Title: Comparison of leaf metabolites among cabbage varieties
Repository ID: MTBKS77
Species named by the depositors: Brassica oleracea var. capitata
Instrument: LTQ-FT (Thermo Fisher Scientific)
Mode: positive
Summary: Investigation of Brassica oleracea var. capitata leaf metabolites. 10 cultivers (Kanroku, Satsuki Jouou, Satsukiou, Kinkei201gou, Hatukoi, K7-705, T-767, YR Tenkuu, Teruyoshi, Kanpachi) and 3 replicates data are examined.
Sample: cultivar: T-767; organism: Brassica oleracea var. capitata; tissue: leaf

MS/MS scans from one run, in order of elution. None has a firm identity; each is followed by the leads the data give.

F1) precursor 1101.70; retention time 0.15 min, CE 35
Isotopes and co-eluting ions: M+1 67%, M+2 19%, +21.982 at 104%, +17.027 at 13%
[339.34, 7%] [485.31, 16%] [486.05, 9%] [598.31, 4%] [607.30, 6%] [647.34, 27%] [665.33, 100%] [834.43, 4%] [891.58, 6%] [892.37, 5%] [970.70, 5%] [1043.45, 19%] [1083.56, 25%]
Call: Tentatively Aureobasidin A, CCC(C)C1NC(=O)C2CCCN2C(=O)C(Cc2ccccc2)N(C)C(=O)C(Cc2ccccc2)NC(=O)C(C(C)C)N(C)C(=O)C(C(C)CC)OC(=O)C(C(C)(C)O)N(C)C(=O)C(CC(C)C)NC(=O)C(C(C)C)N(C)C1=O or a related isomer (C60H92N8O11, [M+H]+).
Chance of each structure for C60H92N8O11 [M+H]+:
56% Aureobasidin A, CCC(C)C1NC(=O)C2CCCN2C(=O)C(Cc2ccccc2)N(C)C(=O)C(Cc2ccccc2)NC(=O)C(C(C)C)N(C)C(=O)C(C(C)CC)OC(=O)C(C(C)(C)O)N(C)C(=O)C(CC(C)C)NC(=O)C(C(C)C)N(C)C1=O
44% something else

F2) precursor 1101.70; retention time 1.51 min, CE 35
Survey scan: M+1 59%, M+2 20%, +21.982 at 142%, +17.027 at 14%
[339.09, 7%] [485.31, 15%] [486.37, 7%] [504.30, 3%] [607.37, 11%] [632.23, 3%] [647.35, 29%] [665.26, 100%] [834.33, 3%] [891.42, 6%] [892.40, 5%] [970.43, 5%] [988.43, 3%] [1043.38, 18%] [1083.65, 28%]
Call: Tentatively Aureobasidin A, CCC(C)C1NC(=O)C2CCCN2C(=O)C(Cc2ccccc2)N(C)C(=O)C(Cc2ccccc2)NC(=O)C(C(C)C)N(C)C(=O)C(C(C)CC)OC(=O)C(C(C)(C)O)N(C)C(=O)C(CC(C)C)NC(=O)C(C(C)C)N(C)C1=O or a related isomer (C60H92N8O11, [M+H]+).
Chance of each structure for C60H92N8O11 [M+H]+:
56% Aureobasidin A, CCC(C)C1NC(=O)C2CCCN2C(=O)C(Cc2ccccc2)N(C)C(=O)C(Cc2ccccc2)NC(=O)C(C(C)C)N(C)C(=O)C(C(C)CC)OC(=O)C(C(C)(C)O)N(C)C(=O)C(CC(C)C)NC(=O)C(C(C)C)N(C)C1=O
44% something else

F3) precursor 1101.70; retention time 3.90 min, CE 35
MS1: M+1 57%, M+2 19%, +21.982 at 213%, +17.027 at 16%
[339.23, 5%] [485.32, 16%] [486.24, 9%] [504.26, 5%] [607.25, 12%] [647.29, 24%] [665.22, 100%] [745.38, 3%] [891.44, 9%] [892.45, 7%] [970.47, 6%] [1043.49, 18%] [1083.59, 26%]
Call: Tentatively Aureobasidin A, CCC(C)C1NC(=O)C2CCCN2C(=O)C(Cc2ccccc2)N(C)C(=O)C(Cc2ccccc2)NC(=O)C(C(C)C)N(C)C(=O)C(C(C)CC)OC(=O)C(C(C)(C)O)N(C)C(=O)C(CC(C)C)NC(=O)C(C(C)C)N(C)C1=O or a related isomer (C60H92N8O11, [M+H]+).
Chance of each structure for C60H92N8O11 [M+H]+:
56% Aureobasidin A, CCC(C)C1NC(=O)C2CCCN2C(=O)C(Cc2ccccc2)N(C)C(=O)C(Cc2ccccc2)NC(=O)C(C(C)C)N(C)C(=O)C(C(C)CC)OC(=O)C(C(C)(C)O)N(C)C(=O)C(CC(C)C)NC(=O)C(C(C)C)N(C)C1=O
44% something else

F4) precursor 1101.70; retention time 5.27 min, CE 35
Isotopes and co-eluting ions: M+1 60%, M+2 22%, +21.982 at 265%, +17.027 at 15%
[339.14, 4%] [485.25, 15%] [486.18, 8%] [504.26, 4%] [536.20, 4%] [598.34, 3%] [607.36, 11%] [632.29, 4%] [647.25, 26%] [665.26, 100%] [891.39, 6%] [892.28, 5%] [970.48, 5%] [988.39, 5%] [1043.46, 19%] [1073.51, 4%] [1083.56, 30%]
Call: Tentatively Aureobasidin A, CCC(C)C1NC(=O)C2CCCN2C(=O)C(Cc2ccccc2)N(C)C(=O)C(Cc2ccccc2)NC(=O)C(C(C)C)N(C)C(=O)C(C(C)CC)OC(=O)C(C(C)(C)O)N(C)C(=O)C(CC(C)C)NC(=O)C(C(C)C)N(C)C1=O or a related isomer (C60H92N8O11, [M+H]+). A better scan would help confirm this.
Chance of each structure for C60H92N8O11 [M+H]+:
52% Aureobasidin A, CCC(C)C1NC(=O)C2CCCN2C(=O)C(Cc2ccccc2)N(C)C(=O)C(Cc2ccccc2)NC(=O)C(C(C)C)N(C)C(=O)C(C(C)CC)OC(=O)C(C(C)(C)O)N(C)C(=O)C(CC(C)C)NC(=O)C(C(C)C)N(C)C1=O
4% CCC(C)C1OC(=O)C(C(C)(C)O)N(C)C(=O)C(CC(C)C)NC(=O)C(C(C)C)N(C)C(=O)C(CC(C)C)NC(=O)C2CCCN2C(=O)C(Cc2ccccc2)N(C)C(=O)C(Cc2ccccc2)NC(=O)C(C(C)C)N(C)C1=O
44% something else

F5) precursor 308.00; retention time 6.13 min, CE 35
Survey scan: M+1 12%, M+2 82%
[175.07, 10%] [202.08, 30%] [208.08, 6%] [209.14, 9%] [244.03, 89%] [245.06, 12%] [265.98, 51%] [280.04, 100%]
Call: Likely inorganic or metal-containing ion. A better scan would help confirm this.

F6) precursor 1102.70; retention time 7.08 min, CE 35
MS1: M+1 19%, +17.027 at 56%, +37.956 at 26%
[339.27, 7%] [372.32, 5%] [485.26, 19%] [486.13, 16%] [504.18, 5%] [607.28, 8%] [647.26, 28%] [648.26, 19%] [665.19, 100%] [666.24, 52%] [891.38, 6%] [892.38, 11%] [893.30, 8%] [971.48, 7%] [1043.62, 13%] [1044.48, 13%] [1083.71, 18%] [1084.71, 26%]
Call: Tentatively Aureobasidin A, CCC(C)C1NC(=O)C2CCCN2C(=O)C(Cc2ccccc2)N(C)C(=O)C(Cc2ccccc2)NC(=O)C(C(C)C)N(C)C(=O)C(C(C)CC)OC(=O)C(C(C)(C)O)N(C)C(=O)C(CC(C)C)NC(=O)C(C(C)C)N(C)C1=O or a related isomer (C60H92N8O11, [M+H]+). The selected precursor is its M+1 isotope peak.

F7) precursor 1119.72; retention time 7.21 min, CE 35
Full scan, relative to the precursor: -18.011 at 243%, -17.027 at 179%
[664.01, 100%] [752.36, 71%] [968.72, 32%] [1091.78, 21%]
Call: Ion formula probably C60H95N8O12+. Another ion of the same compound would help confirm this.

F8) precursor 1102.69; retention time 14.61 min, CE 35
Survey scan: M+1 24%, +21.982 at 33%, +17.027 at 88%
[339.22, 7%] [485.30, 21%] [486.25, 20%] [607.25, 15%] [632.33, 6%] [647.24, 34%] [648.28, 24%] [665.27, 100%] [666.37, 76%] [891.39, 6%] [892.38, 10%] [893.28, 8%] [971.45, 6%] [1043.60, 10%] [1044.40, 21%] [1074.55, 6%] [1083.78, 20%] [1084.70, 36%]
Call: Tentatively Aureobasidin A, CCC(C)C1NC(=O)C2CCCN2C(=O)C(Cc2ccccc2)N(C)C(=O)C(Cc2ccccc2)NC(=O)C(C(C)C)N(C)C(=O)C(C(C)CC)OC(=O)C(C(C)(C)O)N(C)C(=O)C(CC(C)C)NC(=O)C(C(C)C)N(C)C1=O or a related isomer (C60H92N8O11, [M+H]+). The selected precursor is its M+1 isotope peak.

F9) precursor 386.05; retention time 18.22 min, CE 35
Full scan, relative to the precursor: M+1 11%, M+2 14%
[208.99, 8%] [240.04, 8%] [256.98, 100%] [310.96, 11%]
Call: Likely inorganic or metal-containing ion.

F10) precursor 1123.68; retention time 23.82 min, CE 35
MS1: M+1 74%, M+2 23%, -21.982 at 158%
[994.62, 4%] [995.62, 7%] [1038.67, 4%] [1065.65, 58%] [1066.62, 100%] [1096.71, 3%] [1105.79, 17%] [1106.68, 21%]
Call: Tentatively Aureobasidin A, CCC(C)C1NC(=O)C2CCCN2C(=O)C(Cc2ccccc2)N(C)C(=O)C(Cc2ccccc2)NC(=O)C(C(C)C)N(C)C(=O)C(C(C)CC)OC(=O)C(C(C)(C)O)N(C)C(=O)C(CC(C)C)NC(=O)C(C(C)C)N(C)C1=O or a related isomer (C60H92N8O11, [M+Na]+). Another ion of the same compound would help confirm this.

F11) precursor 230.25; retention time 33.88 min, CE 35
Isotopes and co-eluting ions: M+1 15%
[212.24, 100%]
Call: Ion formula probably C14H32NO+. A better scan would help confirm this.
Chance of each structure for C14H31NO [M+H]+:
27% 14-aminotetradecan-1-ol, NCCCCCCCCCCCCCCO
7% 12-(dimethylamino)dodecan-6-ol, CCCCCC(O)CCCCCCN(C)C
66% something else

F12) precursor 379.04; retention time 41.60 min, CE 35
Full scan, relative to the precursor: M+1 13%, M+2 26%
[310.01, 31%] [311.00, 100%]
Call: Likely inorganic or metal-containing ion. A better scan would help confirm this.
